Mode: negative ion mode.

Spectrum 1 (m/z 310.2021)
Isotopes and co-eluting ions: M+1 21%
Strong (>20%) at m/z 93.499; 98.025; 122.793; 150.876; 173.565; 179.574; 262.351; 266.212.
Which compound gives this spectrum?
Tentative composition C17H28NO4-. Much of the strong signal is not assigned to this ion. It comes off at 20.0 min. CE 30.

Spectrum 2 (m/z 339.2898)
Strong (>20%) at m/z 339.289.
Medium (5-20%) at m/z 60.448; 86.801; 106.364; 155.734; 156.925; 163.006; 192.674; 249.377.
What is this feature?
Tentative composition C21H39O3-. This scan alone may not settle the call. The spectrum may be mixed. It comes off at 20.0 min. CE 30.

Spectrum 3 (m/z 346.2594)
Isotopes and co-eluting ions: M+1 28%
Strong (>20%) at m/z 59.014 [C2H3O2-].
Medium (5-20%) at m/z 60.217; 61.988; 78.374; 87.237.
What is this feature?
Ion formula C18H36NO5-; adduct and structure open. Estimated probability 0.95. It comes off at 20.0 min. CE 30.

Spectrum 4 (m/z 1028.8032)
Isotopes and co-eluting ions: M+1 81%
Strong (>20%) at m/z 257.227 [C19H29-]; 301.216; 744.595.
Medium (5-20%) at m/z 126.146; 140.965; 637.002.
What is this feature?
Tentative composition C60H112NNaO8P-. Another ion of the same compound would help confirm this. Estimated probability 0.64. It comes off at 20.0 min. CE 30.

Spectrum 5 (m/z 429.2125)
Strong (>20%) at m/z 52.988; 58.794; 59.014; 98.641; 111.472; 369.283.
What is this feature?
Tentative composition C21H33O9-. Another ion of the same compound would help confirm this. Much of the strong signal is not assigned to this ion. The spectrum may be mixed. It comes off at 20.0 min. CE 30.

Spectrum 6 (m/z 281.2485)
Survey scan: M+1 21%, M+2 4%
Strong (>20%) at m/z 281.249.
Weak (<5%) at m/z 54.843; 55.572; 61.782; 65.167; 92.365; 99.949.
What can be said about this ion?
Tentative composition C18H33O2-. May be an in-source fragment. It comes off at 20.0 min. CE 30.

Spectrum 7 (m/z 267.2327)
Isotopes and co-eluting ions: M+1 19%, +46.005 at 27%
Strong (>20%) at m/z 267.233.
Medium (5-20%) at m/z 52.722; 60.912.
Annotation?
Tentative composition C17H31O2-. Another ion of the same compound would help confirm this. It comes off at 20.0 min. CE 30.

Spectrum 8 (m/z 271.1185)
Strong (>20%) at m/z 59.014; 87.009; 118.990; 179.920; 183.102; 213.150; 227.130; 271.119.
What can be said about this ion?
Ion formula C13H19O6-; adduct and structure open. This scan alone may not settle the call. The spectrum may be mixed. It comes off at 20.0 min. CE 30.

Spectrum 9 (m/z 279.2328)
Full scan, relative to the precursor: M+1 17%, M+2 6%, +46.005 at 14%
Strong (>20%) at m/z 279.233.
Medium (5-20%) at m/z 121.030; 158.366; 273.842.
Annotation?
Ion formula C18H31O2-; adduct and structure open. Another ion of the same compound would help confirm this. It comes off at 20.0 min. CE 30.

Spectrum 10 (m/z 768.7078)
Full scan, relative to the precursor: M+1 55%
Strong (>20%) at m/z 708.688 [C45H90NO4-].
Medium (5-20%) at m/z 314.308; 709.690.
What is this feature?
Likely formula C45H91NO4 ([M+CH3COO]-, ion C47H94NO6-). Estimated probability 0.99. It comes off at 20.0 min. CE 30.

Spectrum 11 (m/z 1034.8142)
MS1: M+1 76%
Strong (>20%) at m/z 283.265; 305.249 [C20H33O2-]; 1034.822 [precursor].
Medium (5-20%) at m/z 377.988; 501.593; 766.343.
Best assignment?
Likely formula C61H114NO9P ([M-H]-, ion C61H113NO9P-). Estimated probability 0.72. It comes off at 20.1 min. CE 30.
Structure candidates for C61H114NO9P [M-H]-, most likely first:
- CCC=CCC=CCC=CCCCCCCCCCC(=O)OC(COC(=O)CCCCCCCCCCCCCCCCC)COP(=O)(O)OCCNC(=O)CCCCCCCCCCCCCCCCC: 9%
- CCCCCC=CCC=CCC=CCCCCCCC(=O)OC(COC(=O)CCCCCCCCCCCCCCCCC)COP(=O)(O)OCCNC(=O)CCCCCCCCCCCCCCCCC: 5%
- something else: 86%

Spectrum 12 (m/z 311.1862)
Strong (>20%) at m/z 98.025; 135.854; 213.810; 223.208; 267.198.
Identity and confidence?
Likely formula C17H28O5 ([M-H]-, ion C17H27O5-). The spectrum may be mixed. It comes off at 20.1 min. CE 30.

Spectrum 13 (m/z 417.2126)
Strong (>20%) at m/z 59.014 [C2H3O2-].
Medium (5-20%) at m/z 58.656; 73.184; 110.606; 162.376; 178.865.
What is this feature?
Ion formula C20H33O9-; adduct and structure open. This scan alone may not settle the call. Estimated probability 0.95. The spectrum may be mixed. It comes off at 20.1 min. CE 30.

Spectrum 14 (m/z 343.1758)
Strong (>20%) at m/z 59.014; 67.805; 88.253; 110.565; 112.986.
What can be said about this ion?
Ion formula C17H27O7-; adduct and structure open. This scan alone may not settle the call. Much of the strong signal is not assigned to this ion. The spectrum may be mixed. It comes off at 20.1 min. CE 30.

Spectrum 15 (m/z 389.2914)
Strong (>20%) at m/z 59.014 [C2H3O2-].
What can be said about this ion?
Ion formula C21H41O6-; adduct and structure open. This scan alone may not settle the call. Estimated probability 0.95. The spectrum may be mixed. It comes off at 20.1 min. CE 30.

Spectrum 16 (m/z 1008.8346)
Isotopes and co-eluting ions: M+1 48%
Strong (>20%) at m/z 267.234; 281.249 [C18H33O2-].
Medium (5-20%) at m/z 118.033; 279.234; 293.865; 295.265; 403.265 [C28H35O2-]; 843.539.
Weak (<5%) at m/z 121.030 [C7H5O2-].
Which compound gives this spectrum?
Tentative composition C60H115NO8P-. Estimated probability 0.68. It comes off at 20.1 min. CE 30.

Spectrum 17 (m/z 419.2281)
Strong (>20%) at m/z 58.114; 59.014 [C2H3O2-]; 104.762; 408.315.
Identity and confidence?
Ion formula C20H35O9-; adduct and structure open. This scan alone may not settle the call. Estimated probability 0.92. The spectrum may be mixed. It comes off at 20.1 min. CE 30.

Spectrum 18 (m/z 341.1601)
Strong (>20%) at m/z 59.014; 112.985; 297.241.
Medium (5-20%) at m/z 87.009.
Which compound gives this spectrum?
Tentative composition C17H25O7-. This scan alone may not settle the call. Much of the strong signal is not assigned to this ion. The spectrum may be mixed. It comes off at 20.1 min. CE 30.

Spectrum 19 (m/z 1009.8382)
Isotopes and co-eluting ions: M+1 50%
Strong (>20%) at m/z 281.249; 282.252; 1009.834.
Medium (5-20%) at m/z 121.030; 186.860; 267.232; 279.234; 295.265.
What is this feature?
Tentative composition C60H115NO8P-. It comes off at 20.1 min. CE 30.

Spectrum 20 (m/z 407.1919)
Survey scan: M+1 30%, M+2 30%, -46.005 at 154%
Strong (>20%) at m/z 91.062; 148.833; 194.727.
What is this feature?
Ion formula C18H31O10-; adduct and structure open. This scan alone may not settle the call. It comes off at 20.1 min. CE 30.

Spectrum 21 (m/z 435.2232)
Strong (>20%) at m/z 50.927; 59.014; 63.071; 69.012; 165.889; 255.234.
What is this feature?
Tentative composition C20H35O10-. This scan alone may not settle the call. The spectrum may be mixed. It comes off at 20.1 min. CE 30.

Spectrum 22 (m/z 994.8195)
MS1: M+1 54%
Strong (>20%) at m/z 281.248 [C18H33O2-]; 994.818 [precursor].
Medium (5-20%) at m/z 282.252; 403.257; 730.576 [C41H81NO7P-].
Weak (<5%) at m/z 712.567 [C41H79NO6P-].
Identity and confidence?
Likely formula C59H114NO8P ([M-H]-, ion C59H113NO8P-). Class: Glycerophospholipids. Estimated probability 0.98. It comes off at 20.1 min. CE 30.
Structure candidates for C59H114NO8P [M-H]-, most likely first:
- CCCCCCCCC=CCCCCCCCC(=O)OC(COC=CCCCCCCCCCCCCCCCC)COP(=O)(O)OCCNC(=O)CCCCCCCCCCCCCCCCC: 27%
- something else: 73%

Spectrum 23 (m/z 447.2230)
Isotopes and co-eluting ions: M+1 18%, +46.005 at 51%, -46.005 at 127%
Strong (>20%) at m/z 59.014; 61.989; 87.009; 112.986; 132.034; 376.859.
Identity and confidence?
Tentative composition C21H35O10-. Much of the strong signal is not assigned to this ion. It comes off at 20.1 min. CE 30.

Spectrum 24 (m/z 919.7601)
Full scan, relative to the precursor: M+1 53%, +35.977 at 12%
Strong (>20%) at m/z 279.233 [C18H31O2-]; 281.247.
Medium (5-20%) at m/z 403.991; 407.879.
Annotation?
Likely formula C55H102O7 ([M+HCOO]-, ion C56H103O9-). Estimated probability 0.70. It comes off at 20.1 min. CE 30.
Structure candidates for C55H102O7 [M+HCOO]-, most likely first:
- CCCCCC=CCC=CCCCCCCCC(=O)OCC(CO)OC(=O)CCCCCCCC(CCCCCCCCC)OC(=O)CCCCCCCCCCCCCCC: 9%
- CCCCCC=CCC=CCCCCCCCC(=O)OCC(CO)OC(=O)CCCCCC(CCCCCCCCCCC)OC(=O)CCCCCCCCCCCCCCC: 5%
- something else: 86%

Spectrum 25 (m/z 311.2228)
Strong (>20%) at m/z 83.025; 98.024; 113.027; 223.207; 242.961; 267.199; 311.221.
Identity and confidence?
Ion formula C18H31O4-; adduct and structure open. This scan alone may not settle the call. The spectrum may be mixed. It comes off at 20.1 min. CE 30.

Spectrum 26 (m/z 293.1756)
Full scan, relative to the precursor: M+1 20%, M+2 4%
Strong (>20%) at m/z 192.116 [C12H16O2-•]; 193.159 [C13H21O-]; 249.188; 293.177 [precursor].
Medium (5-20%) at m/z 147.048; 162.202; 179.147; 236.104 [C13H16O4-•]; 237.179.
What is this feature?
Likely formula C17H26O4 ([M-H]-, ion C17H25O4-). This scan alone may not settle the call. Estimated probability 0.74. It comes off at 20.1 min. CE 30.
Structure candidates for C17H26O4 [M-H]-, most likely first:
- CC(C(=O)O)C(=O)OC1(C(C)C)C2CC3CC(C2)CC1C3: 8%
- CC(C(=O)O)C(=O)OC1(C(C)C)CC2CC1C1CCCC21: 5%
- something else: 87%

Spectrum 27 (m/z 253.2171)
Strong (>20%) at m/z 209.155 [C13H21O2-]; 253.217 [precursor].
Medium (5-20%) at m/z 97.112; 155.843; 166.157; 204.012.
What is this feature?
Likely formula C16H30O2 ([M-H]-, ion C16H29O2-). Estimated probability 0.77. The spectrum may be mixed. It comes off at 20.1 min. CE 30.

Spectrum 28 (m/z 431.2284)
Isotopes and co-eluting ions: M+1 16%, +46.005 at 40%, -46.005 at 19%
Strong (>20%) at m/z 59.014 [C2H3O2-]; 77.204; 79.818; 87.009 [C3H3O3-]; 133.489.
Annotation?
Tentative composition C21H35O9-. Estimated probability 0.57. It comes off at 20.1 min. CE 30.

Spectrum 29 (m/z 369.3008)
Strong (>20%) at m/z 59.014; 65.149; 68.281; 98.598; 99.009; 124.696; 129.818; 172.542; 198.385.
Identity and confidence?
Ion formula C22H41O4-; adduct and structure open. The spectrum may be mixed. It comes off at 20.1 min. CE 30.

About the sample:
Organism: Caenorhabditis elegans
Mass spectrometer: Thermo Orbitrap ID-X Tribrid
Sample: genotype: wild type; medium: NGM plates with OP50, 51 mM NaCl; time: day 1 adult; method: negative mode lipidomics, C18; material: whole worms (day 1 adults); chromatography: Reversed phase; Thermo Accucore Vanquish C18+ UHPLC (100 x 2.1mm, 1.5um)
Study: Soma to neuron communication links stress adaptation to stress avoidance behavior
